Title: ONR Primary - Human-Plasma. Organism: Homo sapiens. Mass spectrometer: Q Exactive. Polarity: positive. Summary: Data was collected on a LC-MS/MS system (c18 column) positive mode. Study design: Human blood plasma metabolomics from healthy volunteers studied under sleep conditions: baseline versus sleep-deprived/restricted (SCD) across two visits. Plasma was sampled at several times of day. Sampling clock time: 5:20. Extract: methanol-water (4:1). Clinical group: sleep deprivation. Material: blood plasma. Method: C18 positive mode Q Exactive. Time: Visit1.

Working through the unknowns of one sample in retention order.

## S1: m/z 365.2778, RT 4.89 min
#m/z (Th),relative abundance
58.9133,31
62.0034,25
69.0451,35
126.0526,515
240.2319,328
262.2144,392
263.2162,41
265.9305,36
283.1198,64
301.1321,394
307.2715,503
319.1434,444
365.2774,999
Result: [M+Na]+ of C19H38N2O3; probably Lauramidopropyl betaine, CCCCCCCCCCCC(=O)NCCC[N+](C)(C)CC(=O)[O-] or a near isomer. Likely class: Carboxylic acids and derivatives.
Structure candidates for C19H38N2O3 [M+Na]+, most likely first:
  Lauramidopropyl betaine, CCCCCCCCCCCC(=O)NCCC[N+](C)(C)CC(=O)[O-], p=89%
  none of these, p=11%
Peak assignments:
  m/z 62.0034 C4N+
  m/z 69.0451 C3H5N2+
  m/z 126.0526 C4H9NNaO2+
  m/z 240.2319 C15H30NO+
  m/z 262.2144 C15H29NNaO+
  m/z 307.2715 C17H36N2NaO+ loss of C2H2O2
  m/z 365.2774 C19H38N2NaO3+ precursor

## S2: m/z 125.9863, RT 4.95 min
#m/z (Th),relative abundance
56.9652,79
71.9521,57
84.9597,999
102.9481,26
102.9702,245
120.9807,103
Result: Likely calcium adduct ion: CaC3H4NO2+.

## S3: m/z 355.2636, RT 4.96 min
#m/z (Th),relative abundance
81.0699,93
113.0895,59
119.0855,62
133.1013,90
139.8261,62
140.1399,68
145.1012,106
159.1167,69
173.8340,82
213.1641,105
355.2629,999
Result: C24H35O2+; most likely C24H38O4 as [M+H-2H2O]+. No structure assigned. This scan alone may not settle the call.
Structure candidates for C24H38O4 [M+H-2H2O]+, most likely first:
  Apocholic acid, CC(CCC(=O)O)C1CCC2=C3CCC4CC(O)CCC4(C)C3CC(O)C21C, p=30%
  7alpha,12alpha-Dihydroxy-5beta-chol-2-en-24-oic Acid, CC(CCC(=O)O)C1CCC2C3C(O)CC4CC=CCC4(C)C3CC(O)C12C, p=11%
  none of these, p=59%
Peak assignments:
  m/z 81.0699 C6H9+
  m/z 119.0855 C9H11+
  m/z 133.1013 C10H13+
  m/z 145.1012 C11H13+
  m/z 159.1167 C12H15+
  m/z 213.1641 C16H21+
  m/z 355.2629 C24H35O2+ precursor

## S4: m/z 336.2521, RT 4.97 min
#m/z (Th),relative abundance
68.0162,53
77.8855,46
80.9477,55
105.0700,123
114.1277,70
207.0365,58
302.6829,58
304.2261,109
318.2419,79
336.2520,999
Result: Tentative composition C20H34NO3+. This scan alone may not settle the call.
Peak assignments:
  m/z 105.0700 C8H9+
  m/z 114.1277 C7H16N+
  m/z 304.2261 C19H30NO2+ loss of CH4O
  m/z 318.2419 C20H32NO2+ loss of H2O
  m/z 336.2520 C20H34NO3+ precursor

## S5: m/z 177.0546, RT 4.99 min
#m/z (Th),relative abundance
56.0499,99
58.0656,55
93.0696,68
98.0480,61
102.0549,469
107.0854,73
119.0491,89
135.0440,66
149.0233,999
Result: C10H9O3+; most likely C10H8O3 as [M+H]+. No structure assigned.
Structure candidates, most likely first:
  phenyl prop-2-ynyl carbonate, C#CCOC(=O)Oc1ccccc1 as [M+H]+, p=17%
  Monoethyl phthalate, CCOC(=O)c1ccccc1C(=O)O as [M+H-H2O]+, p=9%
  4-oxo-2,3-dihydrochromene-6-carbaldehyde, O=Cc1ccc2c(c1)C(=O)CCO2 as [M+H]+, p=8%
  none of these, p=66%
Peak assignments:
  m/z 93.0696 C7H9+ loss of C3O3
  m/z 119.0491 C8H7O+ loss of C2H2O2
  m/z 135.0440 C8H7O2+ loss of C2H2O
  m/z 149.0233 C8H5O3+ loss of C2H4

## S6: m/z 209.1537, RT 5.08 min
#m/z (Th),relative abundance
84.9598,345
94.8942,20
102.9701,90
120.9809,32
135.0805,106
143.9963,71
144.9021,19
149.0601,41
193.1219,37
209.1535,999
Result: Tentative composition C13H21O2+. This scan alone may not settle the call.

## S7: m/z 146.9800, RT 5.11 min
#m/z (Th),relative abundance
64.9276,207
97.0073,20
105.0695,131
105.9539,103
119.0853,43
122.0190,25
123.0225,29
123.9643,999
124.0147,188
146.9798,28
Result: Reads as inorganic or metal-containing ion. This scan alone may not settle the call.

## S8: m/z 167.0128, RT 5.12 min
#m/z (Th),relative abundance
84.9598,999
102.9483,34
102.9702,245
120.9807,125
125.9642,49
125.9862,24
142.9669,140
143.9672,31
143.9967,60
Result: Reads as inorganic or metal-containing ion.

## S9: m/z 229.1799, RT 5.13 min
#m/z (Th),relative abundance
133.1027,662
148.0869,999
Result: The ion is C13H25O3+. This scan alone may not settle the call.

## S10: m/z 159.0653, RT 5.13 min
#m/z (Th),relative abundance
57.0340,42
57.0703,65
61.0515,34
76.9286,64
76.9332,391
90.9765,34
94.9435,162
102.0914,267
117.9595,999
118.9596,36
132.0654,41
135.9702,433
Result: Reads as inorganic or metal-containing ion.

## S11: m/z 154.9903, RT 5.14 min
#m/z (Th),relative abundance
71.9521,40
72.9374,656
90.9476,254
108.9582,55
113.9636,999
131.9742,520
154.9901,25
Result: Reads as inorganic or metal-containing ion.

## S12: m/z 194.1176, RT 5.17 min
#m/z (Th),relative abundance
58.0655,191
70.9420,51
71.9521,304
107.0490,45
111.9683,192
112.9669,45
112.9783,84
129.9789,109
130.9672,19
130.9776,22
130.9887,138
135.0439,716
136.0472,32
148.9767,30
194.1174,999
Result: C11H16NO2+; most likely C11H16NO2 as [M]+. No structure assigned.
Structure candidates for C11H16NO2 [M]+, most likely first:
  (4-carboxyphenyl)methyl-trimethylazanium, C[N+](C)(C)Cc1ccc(C(=O)O)cc1, p=48%
  (3-carboxyphenyl)methyl-trimethylazanium, C[N+](C)(C)Cc1cccc(C(=O)O)c1, p=3%
  none of these, p=49%
Peak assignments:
  m/z 58.0655 C3H8N+
  m/z 107.0490 C7H7O+ loss of C4H9NO
  m/z 135.0439 C8H7O2+ loss of C3H9N
  m/z 194.1174 C11H16NO2+ precursor

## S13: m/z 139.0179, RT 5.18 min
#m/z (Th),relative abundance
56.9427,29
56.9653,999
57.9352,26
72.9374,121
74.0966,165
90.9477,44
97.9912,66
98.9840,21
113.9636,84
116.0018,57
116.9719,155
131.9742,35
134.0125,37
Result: Reads as inorganic or metal-containing ion.

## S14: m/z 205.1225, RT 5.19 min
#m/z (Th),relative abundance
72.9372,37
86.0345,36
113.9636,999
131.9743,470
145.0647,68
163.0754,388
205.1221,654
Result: Tentative composition C13H17O2+. Much of the strong signal is not assigned to this ion.

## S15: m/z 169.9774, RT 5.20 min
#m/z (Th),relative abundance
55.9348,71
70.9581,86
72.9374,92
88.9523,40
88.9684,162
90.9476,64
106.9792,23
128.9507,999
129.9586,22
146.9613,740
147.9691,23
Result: Reads as inorganic or metal-containing ion.
